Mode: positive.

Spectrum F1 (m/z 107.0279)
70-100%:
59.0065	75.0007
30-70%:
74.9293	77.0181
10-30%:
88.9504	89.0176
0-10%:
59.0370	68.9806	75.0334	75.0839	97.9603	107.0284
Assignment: Neutral losses: H2O to 89.0176, CH2O to 77.0181, CH4O to 75.0007. Retention time: 8.9 min.

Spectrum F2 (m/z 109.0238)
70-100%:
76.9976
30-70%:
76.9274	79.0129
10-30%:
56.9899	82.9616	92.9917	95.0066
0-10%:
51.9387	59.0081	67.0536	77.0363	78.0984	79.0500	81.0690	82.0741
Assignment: Neutral losses: CH2O to 79.0129, CH4O to 76.9976. Retention time: 8.9 min.

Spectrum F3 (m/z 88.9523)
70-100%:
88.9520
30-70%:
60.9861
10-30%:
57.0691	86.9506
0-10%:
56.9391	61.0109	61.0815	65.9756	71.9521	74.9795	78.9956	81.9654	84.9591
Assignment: Reads as inorganic or metal-containing ion. Confidence 0.80. Retention time: 8.9 min.

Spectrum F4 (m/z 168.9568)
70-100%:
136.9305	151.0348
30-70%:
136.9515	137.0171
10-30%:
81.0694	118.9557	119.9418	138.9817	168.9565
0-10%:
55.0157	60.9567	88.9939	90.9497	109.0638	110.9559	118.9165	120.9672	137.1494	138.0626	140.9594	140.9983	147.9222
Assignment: Reads as inorganic or metal-containing ion. This scan alone may not settle the call. Confidence 0.76. Retention time: 8.9 min.

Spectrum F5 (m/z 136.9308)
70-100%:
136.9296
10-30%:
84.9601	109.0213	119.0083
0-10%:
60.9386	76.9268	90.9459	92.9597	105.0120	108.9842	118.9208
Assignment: Reads as inorganic or metal-containing ion. Confidence 0.65. Retention time: 9.0 min.

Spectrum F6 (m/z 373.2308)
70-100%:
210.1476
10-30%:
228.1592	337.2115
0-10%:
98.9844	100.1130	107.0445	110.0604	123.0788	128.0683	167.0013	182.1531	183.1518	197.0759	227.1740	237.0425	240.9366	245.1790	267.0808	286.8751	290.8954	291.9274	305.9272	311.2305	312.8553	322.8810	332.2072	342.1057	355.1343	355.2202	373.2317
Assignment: Tentatively O=C(O)CCCCC(=O)NCCCCCCNC(=O)CCCCC(=O)O (C18H32N2O6, [M+H]+). Confidence 0.66. Retention time: 9.0 min.
Peak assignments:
182.1531 = C11H20NO+
210.1476 = C12H20NO2+
227.1740 = C12H23N2O2+
228.1592 = C12H22NO3+
311.2305 = C17H31N2O3+ (CH2O3 lost)
337.2115 = C18H29N2O4+ (2 H2O lost)
355.2202 = C18H31N2O5+ (H2O lost)
373.2317 = precursor
Possible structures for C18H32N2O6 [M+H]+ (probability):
O=C(O)CCCCC(=O)NCCCCCCNC(=O)CCCCC(=O)O (66%)
CC1(C)OC(=O)N(CCCCCCN2C(=O)OC(C)(C)C2(C)O)C1(C)O (4%)
not listed (30%)

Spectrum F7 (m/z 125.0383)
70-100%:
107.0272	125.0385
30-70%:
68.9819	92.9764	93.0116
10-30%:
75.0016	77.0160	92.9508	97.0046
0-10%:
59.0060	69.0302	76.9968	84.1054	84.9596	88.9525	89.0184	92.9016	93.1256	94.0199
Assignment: Likely aluminium adduct ion: AlC2H10O4+. Confidence 0.79. Retention time: 9.0 min.

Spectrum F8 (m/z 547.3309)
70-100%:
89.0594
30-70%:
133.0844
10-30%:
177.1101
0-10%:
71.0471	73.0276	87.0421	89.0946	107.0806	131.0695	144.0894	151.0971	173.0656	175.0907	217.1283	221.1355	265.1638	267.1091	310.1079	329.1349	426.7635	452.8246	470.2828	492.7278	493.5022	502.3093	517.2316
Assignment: Tentatively dodecaethylene glycol, OCCOCCOCCOCCOCCOCCOCCOCCOCCOCCOCCOCCO (C24H50O13, [M+H]+). Another ion of the same compound would help confirm this. Confidence 0.57. Retention time: 9.1 min.
Peak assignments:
73.0276 = C3H5O2+
89.0594 = C4H9O2+
133.0844 = C6H13O3+

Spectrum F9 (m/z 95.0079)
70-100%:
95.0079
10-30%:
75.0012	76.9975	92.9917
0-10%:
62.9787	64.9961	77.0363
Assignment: Neutral losses: H2O to 76.9975, HF to 75.0012. Retention time: 9.1 min.

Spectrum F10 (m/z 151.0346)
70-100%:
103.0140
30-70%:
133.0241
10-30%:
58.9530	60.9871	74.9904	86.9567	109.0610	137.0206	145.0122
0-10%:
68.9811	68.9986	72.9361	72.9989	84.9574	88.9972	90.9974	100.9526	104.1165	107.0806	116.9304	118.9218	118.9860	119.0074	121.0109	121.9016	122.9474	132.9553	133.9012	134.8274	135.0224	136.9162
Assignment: Best ion formula, uncertain: C3H7N2O5+. Confidence 0.57. Retention time: 9.1 min.
Peak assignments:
103.0140 = C2H3N2O3+ (CH4O2 lost)
119.0074 = C2H3N2O4+ (CH4O lost)
133.0241 = C3H5N2O4+ (H2O lost)

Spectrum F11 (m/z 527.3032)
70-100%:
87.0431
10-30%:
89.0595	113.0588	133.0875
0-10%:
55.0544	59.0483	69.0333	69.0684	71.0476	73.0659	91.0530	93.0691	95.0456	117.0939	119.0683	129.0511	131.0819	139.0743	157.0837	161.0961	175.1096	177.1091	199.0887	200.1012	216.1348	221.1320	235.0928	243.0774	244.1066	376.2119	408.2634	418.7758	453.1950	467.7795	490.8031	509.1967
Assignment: Best ion formula, uncertain: C24H47O12+. Confidence 0.58. Retention time: 9.2 min.
Peak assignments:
55.0544 = C4H7+
69.0333 = C4H5O+
87.0431 = C4H7O2+
89.0595 = C4H9O2+
113.0588 = C6H9O2+
139.0743 = C8H11O2+
161.0961 = C11H13O+

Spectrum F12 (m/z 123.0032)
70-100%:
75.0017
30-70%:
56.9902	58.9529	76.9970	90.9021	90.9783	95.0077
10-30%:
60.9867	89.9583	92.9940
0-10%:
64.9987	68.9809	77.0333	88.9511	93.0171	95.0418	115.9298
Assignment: Neutral losses: CO to 95.0077, CH2O2 to 76.9970. Retention time: 9.3 min.

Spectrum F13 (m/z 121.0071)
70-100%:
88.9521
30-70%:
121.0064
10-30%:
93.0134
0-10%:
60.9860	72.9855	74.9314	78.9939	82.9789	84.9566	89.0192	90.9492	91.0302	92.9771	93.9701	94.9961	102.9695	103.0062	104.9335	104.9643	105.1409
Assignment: Reads as inorganic or metal-containing ion. This scan alone may not settle the call. Confidence 0.78. Retention time: 9.3 min.

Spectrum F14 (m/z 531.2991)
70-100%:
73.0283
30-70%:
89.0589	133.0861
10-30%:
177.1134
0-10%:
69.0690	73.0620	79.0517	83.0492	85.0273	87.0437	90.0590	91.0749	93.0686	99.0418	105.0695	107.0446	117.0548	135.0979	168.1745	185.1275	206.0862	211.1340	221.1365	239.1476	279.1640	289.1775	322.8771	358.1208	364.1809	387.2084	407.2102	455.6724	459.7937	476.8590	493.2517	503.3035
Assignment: Best ion formula, uncertain: C23H47O13+. Confidence 0.70. Retention time: 9.4 min.
Peak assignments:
73.0283 = C3H5O2+
87.0437 = C4H7O2+
89.0589 = C4H9O2+
133.0861 = C6H13O3+
Possible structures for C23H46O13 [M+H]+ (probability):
O=C(O)CCOCCOCCOCCOCCOCCOCCOCCOCCOCCOCCO (11%)
O=COCCOCCOCCOCCOCCOCCOCCOCCOCCOCCOCCO (in silico) (7%)
COC(=O)COCCOCCOCCOCCOCCOCCOCCOCCOCCOCCO (6%)
not listed (76%)

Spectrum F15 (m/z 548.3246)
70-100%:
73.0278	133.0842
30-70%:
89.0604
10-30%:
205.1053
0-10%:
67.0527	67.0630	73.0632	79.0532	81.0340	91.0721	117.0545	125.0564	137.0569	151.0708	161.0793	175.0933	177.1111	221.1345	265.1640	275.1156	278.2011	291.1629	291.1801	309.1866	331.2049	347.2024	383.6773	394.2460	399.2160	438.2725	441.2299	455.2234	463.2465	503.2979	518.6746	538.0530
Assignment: Composition C23H50NO13+; not identified further. This scan alone may not settle the call. Retention time: 9.4 min.

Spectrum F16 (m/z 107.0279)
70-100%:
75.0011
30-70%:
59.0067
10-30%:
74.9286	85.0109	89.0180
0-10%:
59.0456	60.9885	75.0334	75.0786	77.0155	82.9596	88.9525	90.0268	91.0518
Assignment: Neutral losses: H2O to 89.0180, CH4O to 75.0011. Retention time: 9.4 min.

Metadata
Organism: Mus musculus
Instrument: 6545 Q-TOF LC/MS
Extract: chloroform-methanol-water (1:3:1)
Latitude and longitude as deposited: 40.00 N, 83.02 W
Material: bronchoalveolar lavage fluid
Treatment: IL-4 engineered extracellular vesicles
Health: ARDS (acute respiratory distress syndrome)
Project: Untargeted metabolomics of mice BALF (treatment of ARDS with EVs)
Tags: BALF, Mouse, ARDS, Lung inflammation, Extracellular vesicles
